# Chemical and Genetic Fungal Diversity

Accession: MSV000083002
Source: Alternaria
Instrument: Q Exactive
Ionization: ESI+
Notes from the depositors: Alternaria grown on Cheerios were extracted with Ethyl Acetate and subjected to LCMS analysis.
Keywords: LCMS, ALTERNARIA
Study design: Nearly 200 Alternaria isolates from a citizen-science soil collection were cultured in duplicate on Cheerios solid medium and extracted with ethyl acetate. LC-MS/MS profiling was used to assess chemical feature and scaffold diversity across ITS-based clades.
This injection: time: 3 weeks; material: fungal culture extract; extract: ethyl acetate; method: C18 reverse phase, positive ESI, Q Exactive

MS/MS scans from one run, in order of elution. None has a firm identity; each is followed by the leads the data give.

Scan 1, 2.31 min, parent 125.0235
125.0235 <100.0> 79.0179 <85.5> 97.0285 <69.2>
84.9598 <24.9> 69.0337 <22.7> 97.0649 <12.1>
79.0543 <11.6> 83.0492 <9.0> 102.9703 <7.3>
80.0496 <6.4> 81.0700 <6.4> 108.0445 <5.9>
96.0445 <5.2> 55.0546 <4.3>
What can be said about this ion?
Likely formula C6H4O3 ([M+H]+, ion C6H5O3+). Estimated probability 0.76.
Ranked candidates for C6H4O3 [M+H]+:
0.05 2,5-Furandicarboxaldehyde, O=Cc1ccc(C=O)o1
0.04 6-oxopyran-3-carbaldehyde, O=Cc1ccc(=O)oc1
0.04 2-(5-oxofuran-2-ylidene)acetaldehyde, O=CC=C1C=CC(=O)O1
0.03 7,8-dioxabicyclo[4.2.0]octa-1,3,5-trien-2-ol, Oc1cccc2ooc12
0.84 not listed
Peak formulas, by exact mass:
125.0235 = C6H5O3+ precursor
97.0285 = C5H5O2+ loss of CO
79.0179 = C5H3O+ loss of CH2O2
69.0337 = C4H5O+ loss of C2O2

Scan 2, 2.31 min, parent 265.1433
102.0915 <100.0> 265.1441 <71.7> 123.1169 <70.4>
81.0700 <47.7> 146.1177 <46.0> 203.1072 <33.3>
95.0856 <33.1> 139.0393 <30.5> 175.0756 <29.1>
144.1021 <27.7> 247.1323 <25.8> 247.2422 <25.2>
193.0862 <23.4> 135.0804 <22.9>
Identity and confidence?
Likely formula C15H20O4 ([M+H]+, ion C15H21O4+). Estimated probability 0.92.
Peak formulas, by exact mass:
265.1441 = C15H21O4+ precursor
247.1323 = C15H19O3+ loss of H2O
203.1072 = C13H15O2+ loss of C2H6O2
193.0862 = C11H13O3+ loss of C4H8O
175.0756 = C11H11O2+ loss of C4H10O2
139.0393 = C7H7O3+ loss of C8H14O
135.0804 = C9H11O+ loss of C6H10O3
95.0856 = C7H11+ loss of C8H10O4
81.0700 = C6H9+ loss of C9H12O4

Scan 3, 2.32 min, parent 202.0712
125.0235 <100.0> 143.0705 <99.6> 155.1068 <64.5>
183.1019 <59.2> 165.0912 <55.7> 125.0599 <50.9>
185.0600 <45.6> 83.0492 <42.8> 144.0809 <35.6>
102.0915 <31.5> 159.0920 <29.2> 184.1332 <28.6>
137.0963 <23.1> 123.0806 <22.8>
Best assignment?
Ion formula probably C8H12NO5+.

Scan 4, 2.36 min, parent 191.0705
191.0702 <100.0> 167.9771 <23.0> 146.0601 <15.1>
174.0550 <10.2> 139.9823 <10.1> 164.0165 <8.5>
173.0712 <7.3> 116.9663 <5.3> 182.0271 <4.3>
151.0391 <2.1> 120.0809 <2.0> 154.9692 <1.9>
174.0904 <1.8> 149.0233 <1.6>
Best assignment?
Ion formula C11H11O3+; adduct and structure open. This scan alone may not settle the call.

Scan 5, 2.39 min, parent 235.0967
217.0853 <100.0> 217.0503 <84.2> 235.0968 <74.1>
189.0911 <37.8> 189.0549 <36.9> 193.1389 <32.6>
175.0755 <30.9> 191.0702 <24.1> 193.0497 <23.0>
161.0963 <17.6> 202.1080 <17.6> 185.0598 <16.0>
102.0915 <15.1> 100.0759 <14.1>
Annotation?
Likely formula C13H14O4 ([M+H]+, ion C13H15O4+). Estimated probability 0.80.
Peak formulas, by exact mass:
235.0968 = C13H15O4+ precursor
217.0853 = C13H13O3+ loss of H2O
193.0497 = C10H9O4+ loss of C3H6
191.0702 = C11H11O3+ loss of C2H4O
189.0911 = C12H13O2+ loss of CH2O2
189.0549 = C11H9O3+ loss of C2H6O
185.0598 = C12H9O2+ loss of CH6O2
175.0755 = C11H11O2+ loss of C2H4O2
161.0963 = C11H13O+ loss of C2H2O3

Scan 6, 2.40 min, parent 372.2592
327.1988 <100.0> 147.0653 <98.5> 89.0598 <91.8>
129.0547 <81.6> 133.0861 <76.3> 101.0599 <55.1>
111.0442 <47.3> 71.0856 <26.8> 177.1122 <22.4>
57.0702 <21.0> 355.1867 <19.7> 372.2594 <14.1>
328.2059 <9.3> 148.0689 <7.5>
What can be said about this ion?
Likely formula C16H34O8 ([M+NH4]+, ion C16H38NO8+). Class: Organooxygen compounds. This scan alone may not settle the call. Estimated probability 0.86.
Ranked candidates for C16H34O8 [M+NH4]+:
0.16 CCOCCOCCOCCOCCOCCOCCOCCO
0.84 not listed
Peak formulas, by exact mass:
372.2594 = C16H38NO8+ precursor
177.1122 = C8H17O4+ loss of C8H21NO4
147.0653 = C6H11O4+
129.0547 = C6H9O3+
111.0442 = C6H7O2+
101.0599 = C5H9O2+
89.0598 = C4H9O2+
71.0856 = C5H11+
57.0702 = C4H9+

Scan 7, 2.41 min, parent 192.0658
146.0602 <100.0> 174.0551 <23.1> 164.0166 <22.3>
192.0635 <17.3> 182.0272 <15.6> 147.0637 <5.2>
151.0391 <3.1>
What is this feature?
Likely (2-oxo-2,3-dihydro-1H-indol-3-yl)acetic acid, O=C(O)CC1C(O)=Nc2ccccc21 (C10H9NO3, [M+H]+). This scan alone may not settle the call. Estimated probability 0.73.
Ranked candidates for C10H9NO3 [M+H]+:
0.73 (2-oxo-2,3-dihydro-1H-indol-3-yl)acetic acid, O=C(O)CC1C(O)=Nc2ccccc21
0.03 4-hydroxy-1,2-dihydroquinoline-2-carboxylic acid, O=C(O)C1C=C(O)c2ccccc2N1
0.24 not listed
Peak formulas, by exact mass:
192.0635 = C10H10NO3+ precursor
174.0551 = C10H8NO2+ loss of H2O
146.0602 = C9H8NO+ loss of CH2O2

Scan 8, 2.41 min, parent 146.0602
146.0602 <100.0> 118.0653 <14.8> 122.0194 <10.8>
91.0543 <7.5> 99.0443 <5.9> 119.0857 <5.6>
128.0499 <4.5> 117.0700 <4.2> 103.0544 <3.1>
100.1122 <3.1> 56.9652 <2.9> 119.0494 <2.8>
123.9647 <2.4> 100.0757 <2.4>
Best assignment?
Ion formula probably C9H8NO+.

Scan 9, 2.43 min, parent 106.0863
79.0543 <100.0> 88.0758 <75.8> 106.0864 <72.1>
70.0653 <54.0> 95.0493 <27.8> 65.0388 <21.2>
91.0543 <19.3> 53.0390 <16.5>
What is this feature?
Ion formula C4H12NO2+; adduct and structure open.

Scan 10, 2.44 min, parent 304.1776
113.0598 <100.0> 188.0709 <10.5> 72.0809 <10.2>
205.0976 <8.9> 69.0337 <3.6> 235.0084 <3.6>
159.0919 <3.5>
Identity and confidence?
By mass alone: 113.0598 C6H9O2+, 72.0809 C4H10N+.

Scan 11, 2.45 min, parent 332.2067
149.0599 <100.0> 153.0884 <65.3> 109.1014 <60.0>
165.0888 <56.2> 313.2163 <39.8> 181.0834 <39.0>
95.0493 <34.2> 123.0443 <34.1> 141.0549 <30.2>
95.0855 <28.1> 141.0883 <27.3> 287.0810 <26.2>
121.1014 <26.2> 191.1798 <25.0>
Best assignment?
Likely formula C16H26O6 ([M+NH4]+, ion C16H30NO6+). Estimated probability 0.75.
Peak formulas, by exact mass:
191.1798 = C14H23+ loss of C2H7NO6
149.0599 = C9H9O2+ loss of C7H21NO4
141.0549 = C7H9O3+ loss of C9H21NO3
123.0443 = C7H7O2+
109.1014 = C8H13+
95.0855 = C7H11+
95.0493 = C6H7O+

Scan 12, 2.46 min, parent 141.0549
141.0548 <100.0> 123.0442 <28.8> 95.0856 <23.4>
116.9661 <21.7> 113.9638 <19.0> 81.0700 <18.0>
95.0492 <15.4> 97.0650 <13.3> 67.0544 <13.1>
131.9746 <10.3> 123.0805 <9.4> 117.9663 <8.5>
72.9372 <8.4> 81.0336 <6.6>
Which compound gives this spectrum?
Likely formula C7H8O3 ([M+H]+, ion C7H9O3+).

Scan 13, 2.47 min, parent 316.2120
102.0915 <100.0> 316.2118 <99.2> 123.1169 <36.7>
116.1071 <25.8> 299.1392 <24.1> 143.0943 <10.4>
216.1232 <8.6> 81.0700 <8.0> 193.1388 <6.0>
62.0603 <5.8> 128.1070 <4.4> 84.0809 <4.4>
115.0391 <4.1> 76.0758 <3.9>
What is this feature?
[M+H]+ of C16H29NO5; a weak lead is COC(=O)CCC(=O)OCCN1C(C)(C)CC(O)CC1(C)C or something close to it. Estimated probability 0.52.
Ranked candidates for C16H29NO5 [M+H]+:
0.20 COC(=O)CCC(=O)OCCN1C(C)(C)CC(O)CC1(C)C
0.06 C=C(CC(=O)OC)OOCCN1C(C)(C)CC(O)CC1(C)C
0.05 COC(=O)CCC(=O)OCCN1C(C)(C)CCC(O)C1(C)C
0.03 COC(=O)CCC(=O)OC1CC(C)(C)N(CCO)C(C)(C)C1 (in silico)
0.66 not listed
Peak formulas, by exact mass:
316.2118 = C16H30NO5+ precursor
216.1232 = C10H18NO4+ loss of C6H12O
128.1070 = C7H14NO+ loss of C9H16O4
116.1071 = C6H14NO+
115.0391 = C5H7O3+
102.0915 = C5H12NO+
84.0809 = C5H10N+
81.0700 = C6H9+
62.0603 = C2H8NO+

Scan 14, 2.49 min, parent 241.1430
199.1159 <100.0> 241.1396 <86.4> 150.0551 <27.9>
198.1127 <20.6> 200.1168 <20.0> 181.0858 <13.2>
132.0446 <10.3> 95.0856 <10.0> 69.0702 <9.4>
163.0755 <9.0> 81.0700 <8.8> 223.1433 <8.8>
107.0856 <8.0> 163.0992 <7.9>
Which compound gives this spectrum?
Mass differences fit C6H10O4 to 95.0856. By mass alone: 107.0856 C8H11+, 95.0856 C7H11+, 81.0700 C6H9+, 69.0702 C5H9+.

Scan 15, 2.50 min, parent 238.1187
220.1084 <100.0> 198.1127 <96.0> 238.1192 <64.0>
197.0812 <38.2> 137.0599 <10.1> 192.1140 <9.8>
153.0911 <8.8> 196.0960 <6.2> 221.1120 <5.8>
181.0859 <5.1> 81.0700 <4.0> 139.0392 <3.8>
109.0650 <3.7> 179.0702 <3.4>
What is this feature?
Ion formula probably C11H16N3O3+. This scan alone may not settle the call. Estimated probability 0.76.
Peak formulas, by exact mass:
238.1192 = C11H16N3O3+ precursor
220.1084 = C11H14N3O2+ loss of H2O
198.1127 = C10H16NO3+ loss of CN2
196.0960 = C10H14NO3+ loss of CH2N2
192.1140 = C10H14N3O+ loss of CH2O2
181.0859 = C10H13O3+ loss of CH3N3
153.0911 = C9H13O2+ loss of C2H3N3O
137.0599 = C8H9O2+ loss of C3H7N3O

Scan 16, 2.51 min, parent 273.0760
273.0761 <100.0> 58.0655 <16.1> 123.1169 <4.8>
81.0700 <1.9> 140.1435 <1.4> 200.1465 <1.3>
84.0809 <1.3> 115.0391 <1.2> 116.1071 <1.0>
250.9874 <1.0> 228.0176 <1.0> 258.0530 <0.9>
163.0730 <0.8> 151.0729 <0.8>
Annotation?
Ion formula probably C15H13O5+.

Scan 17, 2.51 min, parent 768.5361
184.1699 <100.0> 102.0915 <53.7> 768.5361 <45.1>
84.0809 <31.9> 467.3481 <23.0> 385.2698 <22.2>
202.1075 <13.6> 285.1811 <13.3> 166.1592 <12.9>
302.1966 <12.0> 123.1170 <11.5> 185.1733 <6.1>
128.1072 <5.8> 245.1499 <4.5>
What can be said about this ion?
By mass alone: 166.1592 C11H20N+, 128.1072 C7H14NO+, 102.0915 C5H12NO+, 84.0809 C5H10N+. Often a marker: 84.0809 (lysine or pipecolate immonium); isomers are possible.

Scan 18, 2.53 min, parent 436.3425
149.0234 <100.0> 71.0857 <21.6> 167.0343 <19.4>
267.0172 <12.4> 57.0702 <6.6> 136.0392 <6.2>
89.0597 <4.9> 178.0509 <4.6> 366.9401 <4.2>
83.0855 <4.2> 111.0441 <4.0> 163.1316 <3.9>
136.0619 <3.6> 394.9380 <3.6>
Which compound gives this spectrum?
Likely formula C26H42O4 ([M+NH4]+, ion C26H46NO4+). Estimated probability 0.90.
Ranked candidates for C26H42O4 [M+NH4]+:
0.11 Dinonyl phthalate, CCCCCCCCCOC(=O)c1ccccc1C(=O)OCCCCCCCCC
0.05 Octyl decyl phthalate, CCCCCCCCCCOC(=O)c1ccccc1C(=O)OCCCCCCCC
0.04 1-O-heptyl 2-O-undecyl benzene-1,2-dicarboxylate, CCCCCCCCCCCOC(=O)c1ccccc1C(=O)OCCCCCCC
0.03 bis(2-ethylheptyl) benzene-1,2-dicarboxylate, CCCCCC(CC)COC(=O)c1ccccc1C(=O)OCC(CC)CCCCC
0.77 not listed
Peak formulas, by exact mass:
178.0509 = C9H8NO3+
167.0343 = C8H7O4+
149.0234 = C8H5O3+
83.0855 = C6H11+
71.0857 = C5H11+
57.0702 = C4H9+

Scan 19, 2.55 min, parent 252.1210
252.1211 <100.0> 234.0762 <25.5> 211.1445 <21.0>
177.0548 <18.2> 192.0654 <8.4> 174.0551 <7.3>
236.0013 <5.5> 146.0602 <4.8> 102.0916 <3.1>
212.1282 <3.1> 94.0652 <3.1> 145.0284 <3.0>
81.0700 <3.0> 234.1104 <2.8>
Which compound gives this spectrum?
Ion formula probably C11H19NNaO4+. This ion alone may not settle the call.

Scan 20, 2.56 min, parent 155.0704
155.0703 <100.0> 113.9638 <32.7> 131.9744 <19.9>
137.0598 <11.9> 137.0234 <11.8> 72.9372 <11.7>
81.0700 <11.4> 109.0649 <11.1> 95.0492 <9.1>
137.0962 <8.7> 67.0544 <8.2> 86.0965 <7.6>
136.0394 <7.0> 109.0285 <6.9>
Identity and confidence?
Mass differences fit H2O to 137.0598, CH2O2 to 109.0649, C2H4O2 to 95.0492, C2H2O3 to 81.0700. By mass alone: 109.0649 C7H9O+, 109.0285 C6H5O2+, 95.0492 C6H7O+, 81.0700 C6H9+, 67.0544 C5H7+.

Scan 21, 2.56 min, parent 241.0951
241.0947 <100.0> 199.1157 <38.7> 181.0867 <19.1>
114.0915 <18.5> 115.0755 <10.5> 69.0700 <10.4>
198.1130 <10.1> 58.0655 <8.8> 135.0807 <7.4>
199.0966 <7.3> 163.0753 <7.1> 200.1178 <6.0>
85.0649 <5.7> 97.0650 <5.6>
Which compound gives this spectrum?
Likely formula C12H14N2O2 ([M+Na]+, ion C12H14N2NaO2+). This ion alone may not settle the call. Estimated probability 0.84.
Peak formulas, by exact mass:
241.0947 = C12H14N2NaO2+ precursor
199.0966 = C11H14NNaO+•
181.0867 = C11H12NNa+•
163.0753 = C10H11O2+ loss of C2H3N2Na
135.0807 = C9H11O+ loss of C3H3N2NaO
115.0755 = C6H11O2+ loss of C6H3N2Na
114.0915 = C6H12NO+ loss of C6H2NNaO
97.0650 = C6H9O+ loss of C6H5N2NaO
85.0649 = C5H9O+ loss of C7H5N2NaO
69.0700 = C5H9+ loss of C7H5N2NaO2
58.0655 = C3H8N+ loss of C9H6NNaO2

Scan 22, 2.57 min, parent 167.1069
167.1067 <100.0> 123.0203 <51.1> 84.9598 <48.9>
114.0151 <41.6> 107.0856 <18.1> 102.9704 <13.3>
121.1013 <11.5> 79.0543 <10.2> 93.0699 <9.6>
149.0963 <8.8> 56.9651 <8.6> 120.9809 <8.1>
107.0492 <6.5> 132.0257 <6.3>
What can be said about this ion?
Ion formula probably C10H15O2+. Some main peaks are unassigned, so the spectrum may be mixed.

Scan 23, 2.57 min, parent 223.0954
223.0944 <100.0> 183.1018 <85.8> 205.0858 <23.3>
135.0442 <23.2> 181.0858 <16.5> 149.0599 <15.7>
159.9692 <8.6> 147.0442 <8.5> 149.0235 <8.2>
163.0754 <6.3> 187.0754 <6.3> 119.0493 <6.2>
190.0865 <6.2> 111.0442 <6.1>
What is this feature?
Mass differences fit H2O to 205.0858, C2H2O to 181.0858. By mass alone: 111.0442 C6H7O2+.

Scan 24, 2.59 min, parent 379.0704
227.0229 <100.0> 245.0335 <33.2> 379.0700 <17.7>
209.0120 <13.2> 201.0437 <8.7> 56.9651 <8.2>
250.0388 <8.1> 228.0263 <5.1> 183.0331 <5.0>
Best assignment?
Reads as metal adduct ion. Estimated probability 0.76.

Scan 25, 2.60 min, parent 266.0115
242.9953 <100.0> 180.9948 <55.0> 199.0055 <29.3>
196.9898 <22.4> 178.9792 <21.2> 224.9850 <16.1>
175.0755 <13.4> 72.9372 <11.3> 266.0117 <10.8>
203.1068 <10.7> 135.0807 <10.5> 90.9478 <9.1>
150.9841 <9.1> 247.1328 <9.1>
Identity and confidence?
Likely iron adduct ion: FeC10H12NO4+. Estimated probability 0.75.

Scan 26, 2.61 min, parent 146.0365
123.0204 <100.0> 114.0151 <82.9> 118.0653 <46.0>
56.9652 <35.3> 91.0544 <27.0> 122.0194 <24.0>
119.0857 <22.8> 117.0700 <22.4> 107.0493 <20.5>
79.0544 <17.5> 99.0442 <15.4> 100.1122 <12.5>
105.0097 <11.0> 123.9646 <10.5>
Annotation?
By mass alone: 79.0544 C6H7+.

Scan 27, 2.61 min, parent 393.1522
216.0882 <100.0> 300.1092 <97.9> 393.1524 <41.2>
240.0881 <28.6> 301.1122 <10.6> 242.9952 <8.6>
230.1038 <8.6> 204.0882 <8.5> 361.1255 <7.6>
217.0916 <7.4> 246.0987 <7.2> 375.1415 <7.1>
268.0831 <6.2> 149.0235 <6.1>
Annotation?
[M+H]+ of C16H20N6O6; best candidate, uncertain: COC(=O)NC(C(=O)OC)C(O)Cc1c(C)nc2n(C)c3nc[nH]c3c(=O)n12. Class: Carboxylic acids and derivatives. Estimated probability 0.67.
Ranked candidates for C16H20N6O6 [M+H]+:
0.67 COC(=O)NC(C(=O)OC)C(O)Cc1c(C)nc2n(C)c3nc[nH]c3c(=O)n12
0.03 COC(=O)NC(CC(O)c1c(C)nc2n(C)c3nc[nH]c3c(=O)n12)C(=O)OC (in silico)
0.30 not listed
Peak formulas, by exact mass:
393.1524 = C16H21N6O6+ precursor
375.1415 = C16H19N6O5+ loss of H2O
361.1255 = C15H17N6O5+ loss of CH4O
300.1092 = C14H14N5O3+ loss of C2H7NO3
268.0831 = C13H10N5O2+ loss of C3H11NO4
246.0987 = C11H12N5O2+ loss of C5H9NO4
240.0881 = C12H10N5O+ loss of C4H11NO5
230.1038 = C11H12N5O+ loss of C5H9NO5
216.0882 = C10H10N5O+ loss of C6H11NO5
204.0882 = C9H10N5O+ loss of C7H11NO5
149.0235 = C8H5O3+

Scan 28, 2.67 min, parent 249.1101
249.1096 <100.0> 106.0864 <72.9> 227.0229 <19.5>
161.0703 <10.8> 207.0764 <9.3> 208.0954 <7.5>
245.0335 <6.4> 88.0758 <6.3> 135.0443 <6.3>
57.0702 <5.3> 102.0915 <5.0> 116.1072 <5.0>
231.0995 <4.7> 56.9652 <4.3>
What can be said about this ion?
Ion formula C12H18NaO4+; adduct and structure open. This ion alone may not settle the call.

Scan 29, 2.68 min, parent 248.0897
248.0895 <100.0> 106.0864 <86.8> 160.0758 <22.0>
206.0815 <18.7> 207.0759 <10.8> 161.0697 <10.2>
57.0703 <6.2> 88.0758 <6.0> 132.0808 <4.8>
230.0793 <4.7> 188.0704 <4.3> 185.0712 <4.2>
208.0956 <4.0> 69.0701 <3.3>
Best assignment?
Likely formula C11H15NO4 ([M+Na]+, ion C11H15NNaO4+). This scan alone may not settle the call. Estimated probability 0.90.
Peak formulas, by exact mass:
248.0895 = C11H15NNaO4+ precursor
230.0793 = C11H13NNaO3+ loss of H2O
206.0815 = C11H12NO3+ loss of H3NaO
188.0704 = C11H10NO2+ loss of H5NaO2
160.0758 = C10H10NO+ loss of CH5NaO3
132.0808 = C9H10N+ loss of C2H5NaO4
106.0864 = C4H12NO2+ loss of C7H3NaO2
88.0758 = C4H10NO+ loss of C7H5NaO3
57.0703 = C4H9+ loss of C7H6NNaO4
